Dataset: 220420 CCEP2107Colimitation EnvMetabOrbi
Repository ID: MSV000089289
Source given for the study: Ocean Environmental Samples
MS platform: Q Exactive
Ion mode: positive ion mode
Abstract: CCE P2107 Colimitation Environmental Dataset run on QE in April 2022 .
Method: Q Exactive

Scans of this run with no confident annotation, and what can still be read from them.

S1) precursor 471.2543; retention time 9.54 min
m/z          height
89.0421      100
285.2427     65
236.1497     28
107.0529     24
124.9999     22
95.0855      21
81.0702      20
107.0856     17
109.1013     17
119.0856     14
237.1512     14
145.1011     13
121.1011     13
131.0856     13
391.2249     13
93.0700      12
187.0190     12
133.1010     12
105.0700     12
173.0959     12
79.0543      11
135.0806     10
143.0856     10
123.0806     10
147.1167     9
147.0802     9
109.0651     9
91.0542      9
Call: Low-mass fragments fit 173.0959 C12H13O+, 147.1167 C11H15+, 147.0802 C10H11O+, 145.1011 C11H13+, 143.0856 C11H11+, 135.0806 C9H11O+, 133.1010 C10H13+, 131.0856 C10H11+, 123.0806 C8H11O+, 121.1011 C9H13+, 119.0856 C9H11+, 109.1013 C8H13+, 109.0651 C7H9O+, 107.0856 C8H11+, 105.0700 C8H9+, 95.0855 C7H11+, 93.0700 C7H9+, 91.0542 C7H7+, 81.0702 C6H9+, 79.0543 C6H7+.

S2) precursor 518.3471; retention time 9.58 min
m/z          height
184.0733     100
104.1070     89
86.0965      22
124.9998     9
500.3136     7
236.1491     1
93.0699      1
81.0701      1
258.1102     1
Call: Ranked ion formulas (unconfirmed): C30H48NO6+ (91% of fragment height). Low-mass fragments fit 104.1070 C5H14NO+, 86.0965 C5H12N+. Commonly read as 104.1070 (choline), though other structures fit.

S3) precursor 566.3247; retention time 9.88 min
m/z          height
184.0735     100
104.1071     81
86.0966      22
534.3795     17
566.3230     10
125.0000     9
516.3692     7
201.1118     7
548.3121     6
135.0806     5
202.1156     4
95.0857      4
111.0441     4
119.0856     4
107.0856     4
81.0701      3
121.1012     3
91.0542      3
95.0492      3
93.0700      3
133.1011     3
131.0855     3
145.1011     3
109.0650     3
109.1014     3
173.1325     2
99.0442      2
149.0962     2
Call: A weak lead: LPC 22:7, C30H48NO7P, [M+H]+. Confidence 0.72.
Fragment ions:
566.3230 precursor
201.1118 C10H17O4+
184.0735 C5H15NO4P+
135.0806 C9H11O+
125.0000 C2H6O4P+
111.0441 C6H7O2+
104.1071 C5H14NO+
95.0857 C7H11+
86.0966 C5H12N+

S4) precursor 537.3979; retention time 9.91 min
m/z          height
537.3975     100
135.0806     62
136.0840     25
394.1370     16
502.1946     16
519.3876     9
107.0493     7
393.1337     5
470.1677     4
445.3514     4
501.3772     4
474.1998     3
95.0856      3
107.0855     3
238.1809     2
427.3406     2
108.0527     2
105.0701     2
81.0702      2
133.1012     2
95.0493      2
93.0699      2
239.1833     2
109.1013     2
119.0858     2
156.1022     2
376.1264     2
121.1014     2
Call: Best ion formula, uncertain: C31H54NO6+. What was isolated is the M+1 isotope of that ion. Confidence 0.59.

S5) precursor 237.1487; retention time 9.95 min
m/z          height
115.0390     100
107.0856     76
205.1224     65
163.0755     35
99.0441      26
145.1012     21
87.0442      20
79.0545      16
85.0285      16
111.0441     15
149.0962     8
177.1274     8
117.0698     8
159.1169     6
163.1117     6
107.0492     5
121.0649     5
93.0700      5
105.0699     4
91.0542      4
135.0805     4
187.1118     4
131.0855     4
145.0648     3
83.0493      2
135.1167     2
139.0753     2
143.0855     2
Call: A weak lead: FA 13:4;O methyl ester, C14H20O3, [M+H]+. Confidence 0.81.
Fragment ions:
205.1224 C13H17O2+ (CH4O lost)
177.1274 C12H17O+ (C2H4O2 lost)
163.1117 C11H15O+ (C3H6O2 lost)
163.0755 C10H11O2+ (C4H10O lost)
159.1169 C12H15+ (C2H6O3 lost)
149.0962 C10H13O+ (C4H8O2 lost)
145.1012 C11H13+ (C3H8O3 lost)
135.0805 C9H11O+
121.0649 C8H9O+
117.0698 C9H9+
115.0390 C5H7O3+
111.0441 C6H7O2+
107.0856 C8H11+
107.0492 C7H7O+
105.0699 C8H9+
99.0441 C5H7O2+
93.0700 C7H9+
91.0542 C7H7+
87.0442 C4H7O2+
85.0285 C4H5O2+
79.0545 C6H7+

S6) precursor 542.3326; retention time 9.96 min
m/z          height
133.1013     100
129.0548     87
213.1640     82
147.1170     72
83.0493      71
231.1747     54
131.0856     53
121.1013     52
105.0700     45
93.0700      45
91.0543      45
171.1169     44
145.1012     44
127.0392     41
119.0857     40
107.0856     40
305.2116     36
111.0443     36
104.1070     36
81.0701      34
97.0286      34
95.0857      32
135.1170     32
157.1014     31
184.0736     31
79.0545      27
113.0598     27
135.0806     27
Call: Ranked ion formulas (unconfirmed): C28H48NO9+ (100% of fragment height). Assuming C28H48NO9+: fragment formulas: 305.2116 C19H29O3+, 231.1747 C16H23O+, 213.1640 C16H21+, 171.1169 C13H15+, 157.1014 C12H13+, 147.1170 C11H15+, 145.1012 C11H13+, 135.1170 C10H15+, 135.0806 C9H11O+, 133.1013 C10H13+, 131.0856 C10H11+, 129.0548 C6H9O3+, 127.0392 C6H7O3+, 121.1013 C9H13+, 119.0857 C9H11+, 113.0598 C6H9O2+, 111.0443 C6H7O2+, 107.0856 C8H11+, 105.0700 C8H9+, 97.0286 C5H5O2+, 95.0857 C7H11+, 93.0700 C7H9+, 91.0543 C7H7+, 83.0493 C5H7O+, 81.0701 C6H9+, 79.0545 C6H7+.

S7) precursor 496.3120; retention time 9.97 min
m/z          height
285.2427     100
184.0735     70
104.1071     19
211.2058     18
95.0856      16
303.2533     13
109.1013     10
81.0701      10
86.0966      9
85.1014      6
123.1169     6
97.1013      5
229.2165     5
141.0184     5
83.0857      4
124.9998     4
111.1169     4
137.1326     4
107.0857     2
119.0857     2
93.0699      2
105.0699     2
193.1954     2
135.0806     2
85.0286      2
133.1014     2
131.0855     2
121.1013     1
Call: Low-mass fragments fit 123.1169 C9H15+, 109.1013 C8H13+, 104.1071 C5H14NO+, 97.1013 C7H13+, 95.0856 C7H11+, 86.0966 C5H12N+, 85.1014 C6H13+, 81.0701 C6H9+. Commonly read as 104.1071 (choline), though other structures fit.

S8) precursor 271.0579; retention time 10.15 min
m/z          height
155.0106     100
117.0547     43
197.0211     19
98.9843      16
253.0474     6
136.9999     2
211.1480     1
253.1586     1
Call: Ranked ion formulas (unconfirmed): C8H16O8P+ (93% of fragment height); C13H12NaO5+ (93% of fragment height). The first would be C8H15O8P as [M+H]+. Assuming C8H16O8P+: fragments: 253.0474 C8H14O7P+, 197.0211 C5H10O6P+, 155.0106 C3H8O5P+, 117.0547 C5H9O3+, 98.9843 H4O4P+.

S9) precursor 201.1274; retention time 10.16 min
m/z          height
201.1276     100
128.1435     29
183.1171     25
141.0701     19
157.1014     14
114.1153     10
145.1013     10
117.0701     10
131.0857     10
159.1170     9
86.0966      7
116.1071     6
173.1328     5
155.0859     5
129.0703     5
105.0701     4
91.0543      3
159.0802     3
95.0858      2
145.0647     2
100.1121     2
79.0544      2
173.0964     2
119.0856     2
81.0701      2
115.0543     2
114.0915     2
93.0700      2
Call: Losses from the precursor: H2O to 183.1171, CO to 173.1328, C2H2O to 159.1170, C2H6O to 155.0859. Low-mass fragments fit 173.1328 C13H17+, 159.1170 C12H15+, 159.0802 C11H11O+, 157.1014 C12H13+, 155.0859 C12H11+, 145.1013 C11H13+, 141.0701 C11H9+, 131.0857 C10H11+, 129.0703 C10H9+, 128.1435 C8H18N+, 119.0856 C9H11+, 117.0701 C9H9+, 115.0543 C9H7+, 105.0701 C8H9+, 95.0858 C7H11+, 93.0700 C7H9+, 91.0543 C7H7+, 81.0701 C6H9+, 79.0544 C6H7+.

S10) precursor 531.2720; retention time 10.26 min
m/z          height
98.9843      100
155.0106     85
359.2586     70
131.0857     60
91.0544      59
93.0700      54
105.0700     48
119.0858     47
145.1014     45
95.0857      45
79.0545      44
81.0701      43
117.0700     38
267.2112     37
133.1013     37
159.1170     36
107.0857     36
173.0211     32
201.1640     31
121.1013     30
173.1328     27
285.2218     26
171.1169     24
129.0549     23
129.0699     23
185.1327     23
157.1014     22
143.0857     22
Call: A weak lead: LPG 20:5, C26H43O9P, [M+H]+. Confidence 0.59.
Fragment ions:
359.2586 C23H35O3+
285.2218 C20H29O+
267.2112 C20H27+
201.1640 C15H21+
185.1327 C14H17+
173.1328 C13H17+
173.0211 C3H10O6P+
171.1169 C13H15+
159.1170 C12H15+
157.1014 C12H13+
155.0106 C3H8O5P+
145.1014 C11H13+
143.0857 C11H11+
133.1013 C10H13+
131.0857 C10H11+
129.0699 C10H9+
129.0549 C6H9O3+
121.1013 C9H13+
119.0858 C9H11+
117.0700 C9H9+
107.0857 C8H11+
105.0700 C8H9+
98.9843 H4O4P+
95.0857 C7H11+
93.0700 C7H9+
91.0544 C7H7+
81.0701 C6H9+
79.0545 C6H7+

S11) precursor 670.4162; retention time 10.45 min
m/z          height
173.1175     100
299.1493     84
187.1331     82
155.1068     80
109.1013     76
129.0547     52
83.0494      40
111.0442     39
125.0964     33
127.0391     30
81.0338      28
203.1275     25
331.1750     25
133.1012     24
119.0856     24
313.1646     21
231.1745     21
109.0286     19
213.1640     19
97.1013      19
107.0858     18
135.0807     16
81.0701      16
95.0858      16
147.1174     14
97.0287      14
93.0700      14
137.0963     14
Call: C35H60NO11+; most likely C35H56O11 as [M+NH4]+. No structure assigned. Confidence 0.86.
Fragment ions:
331.1750 C16H27O7+
313.1646 C16H25O6+
299.1493 C15H23O6+
231.1745 C16H23O+
213.1640 C16H21+
203.1275 C10H19O4+
187.1331 C10H19O3+
173.1175 C9H17O3+
155.1068 C9H15O2+
147.1174 C11H15+
137.0963 C9H13O+
135.0807 C9H11O+
133.1012 C10H13+
129.0547 C6H9O3+
127.0391 C6H7O3+
125.0964 C8H13O+
119.0856 C9H11+
111.0442 C6H7O2+
109.1013 C8H13+
109.0286 C6H5O2+
107.0858 C8H11+
97.1013 C7H13+
97.0287 C5H5O2+
95.0858 C7H11+
93.0700 C7H9+
83.0494 C5H7O+
81.0701 C6H9+
81.0338 C5H5O+

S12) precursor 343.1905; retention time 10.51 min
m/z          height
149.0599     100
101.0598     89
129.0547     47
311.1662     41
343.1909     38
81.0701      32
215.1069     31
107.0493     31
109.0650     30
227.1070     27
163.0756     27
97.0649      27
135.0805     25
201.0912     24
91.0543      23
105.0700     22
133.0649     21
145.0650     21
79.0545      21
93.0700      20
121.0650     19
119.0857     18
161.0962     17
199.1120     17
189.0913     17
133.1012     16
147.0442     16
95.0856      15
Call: C21H27O4+; most likely C21H26O4 as [M+H]+. No structure assigned. Confidence 0.82.
Fragment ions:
343.1909 precursor
227.1070 C15H15O2+
215.1069 C14H15O2+
201.0912 C13H13O2+
199.1120 C14H15O+
189.0913 C12H13O2+
163.0756 C10H11O2+
161.0962 C11H13O+
149.0599 C9H9O2+
147.0442 C9H7O2+
145.0650 C10H9O+
135.0805 C9H11O+
133.1012 C10H13+
133.0649 C9H9O+
129.0547 C6H9O3+
121.0650 C8H9O+
119.0857 C9H11+
109.0650 C7H9O+
107.0493 C7H7O+
105.0700 C8H9+
101.0598 C5H9O2+
97.0649 C6H9O+
95.0856 C7H11+
93.0700 C7H9+
91.0543 C7H7+
81.0701 C6H9+
79.0545 C6H7+

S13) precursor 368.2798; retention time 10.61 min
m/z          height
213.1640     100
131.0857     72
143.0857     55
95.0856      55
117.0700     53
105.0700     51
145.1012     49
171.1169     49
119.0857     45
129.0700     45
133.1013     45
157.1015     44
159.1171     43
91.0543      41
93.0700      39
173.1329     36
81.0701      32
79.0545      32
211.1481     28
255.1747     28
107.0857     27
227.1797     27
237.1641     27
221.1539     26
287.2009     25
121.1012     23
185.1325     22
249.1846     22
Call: C21H38NO4+; most likely C21H34O4 as [M+NH4]+. No structure assigned. Confidence 0.84.
Fragment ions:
287.2009 C19H27O2+ (C2H11NO2 lost)
255.1747 C18H23O+
249.1846 C16H25O2+
237.1641 C18H21+
221.1539 C14H21O2+
185.1325 C14H17+
173.1329 C13H17+
171.1169 C13H15+
159.1171 C12H15+
157.1015 C12H13+
145.1012 C11H13+
143.0857 C11H11+
133.1013 C10H13+
131.0857 C10H11+
129.0700 C10H9+
121.1012 C9H13+
119.0857 C9H11+
117.0700 C9H9+
107.0857 C8H11+
105.0700 C8H9+
95.0856 C7H11+
93.0700 C7H9+
91.0543 C7H7+
81.0701 C6H9+
79.0545 C6H7+

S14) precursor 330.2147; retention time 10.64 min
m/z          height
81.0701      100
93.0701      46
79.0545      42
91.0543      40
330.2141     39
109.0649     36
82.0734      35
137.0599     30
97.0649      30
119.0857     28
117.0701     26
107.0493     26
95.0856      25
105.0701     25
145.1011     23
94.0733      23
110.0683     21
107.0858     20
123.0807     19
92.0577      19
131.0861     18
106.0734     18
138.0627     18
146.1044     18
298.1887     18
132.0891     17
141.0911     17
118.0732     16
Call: Ion formula C21H29O3+; adduct and structure open. What was isolated is the M+1 isotope of that ion. Confidence 0.98.

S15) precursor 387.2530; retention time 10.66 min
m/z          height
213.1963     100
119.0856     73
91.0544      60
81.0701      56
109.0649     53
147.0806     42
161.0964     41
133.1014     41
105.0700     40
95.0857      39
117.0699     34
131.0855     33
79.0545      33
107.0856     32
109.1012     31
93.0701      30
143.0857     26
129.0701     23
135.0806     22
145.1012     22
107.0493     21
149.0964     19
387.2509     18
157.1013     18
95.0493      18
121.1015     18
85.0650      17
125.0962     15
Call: Ion formula C24H35O4+; adduct and structure open. Confidence 1.00.
Fragment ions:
387.2509 precursor
161.0964 C11H13O+
157.1013 C12H13+
149.0964 C10H13O+
147.0806 C10H11O+
145.1012 C11H13+
143.0857 C11H11+
135.0806 C9H11O+
133.1014 C10H13+
131.0855 C10H11+
129.0701 C10H9+
125.0962 C8H13O+
121.1015 C9H13+
119.0856 C9H11+
117.0699 C9H9+
109.1012 C8H13+
109.0649 C7H9O+
107.0856 C8H11+
107.0493 C7H7O+
105.0700 C8H9+
95.0857 C7H11+
95.0493 C6H7O+
93.0701 C7H9+
91.0544 C7H7+
85.0650 C5H9O+
81.0701 C6H9+
79.0545 C6H7+
